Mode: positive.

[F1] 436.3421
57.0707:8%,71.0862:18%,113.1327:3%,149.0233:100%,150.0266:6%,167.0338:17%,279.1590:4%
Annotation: Ion C26H46NO4+, likely [M+NH4]+ of C26H42O4; structure open. Likely class: Benzene and substituted derivatives. Observed at 240 s.
Fragment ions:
57.0707 C4H9+
71.0862 C5H11+
149.0233 C8H5O3+
167.0338 C8H7O4+
279.1590 C16H23O4+ loss of C10H23N
Chance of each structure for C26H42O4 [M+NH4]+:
0.11 Dinonyl phthalate, CCCCCCCCCOC(=O)c1ccccc1C(=O)OCCCCCCCCC
0.05 Octyl decyl phthalate, CCCCCCCCCCOC(=O)c1ccccc1C(=O)OCCCCCCCC
0.04 1-O-heptyl 2-O-undecyl benzene-1,2-dicarboxylate, CCCCCCCCCCCOC(=O)c1ccccc1C(=O)OCCCCCCC
0.03 bis(2-ethylheptyl) benzene-1,2-dicarboxylate, CCCCCC(CC)COC(=O)c1ccccc1C(=O)OCC(CC)CCCCC
0.77 other

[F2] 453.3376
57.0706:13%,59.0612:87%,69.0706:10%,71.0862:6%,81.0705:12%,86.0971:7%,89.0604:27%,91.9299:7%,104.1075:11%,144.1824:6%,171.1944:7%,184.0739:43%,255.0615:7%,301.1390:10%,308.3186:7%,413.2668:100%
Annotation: By mass alone: 104.1075 C5H14NO+, 89.0604 C4H9O2+, 86.0971 C5H12N+, 81.0705 C6H9+, 71.0862 C5H11+, 69.0706 C5H9+, 59.0612 C2H7N2+, 57.0706 C4H9+. Often a marker: 89.0604 (polyethylene glycol unit); isomers are possible. Observed at 237 s.

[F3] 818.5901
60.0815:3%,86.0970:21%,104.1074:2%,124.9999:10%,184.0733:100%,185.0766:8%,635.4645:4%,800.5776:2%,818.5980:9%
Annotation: A weak lead: PC 36:2;O2, C44H84NO10P, [M+H]+. Observed at 236 s.
Fragment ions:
86.0970 C5H12N+
124.9999 C2H6O4P+
818.5980 precursor

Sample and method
Species: Homo sapiens
Material: plasma
Extract: chloroform/methanol (2:1)
Data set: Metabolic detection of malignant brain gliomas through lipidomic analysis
Keywords: Malignant brain gliomas, Lipidomics
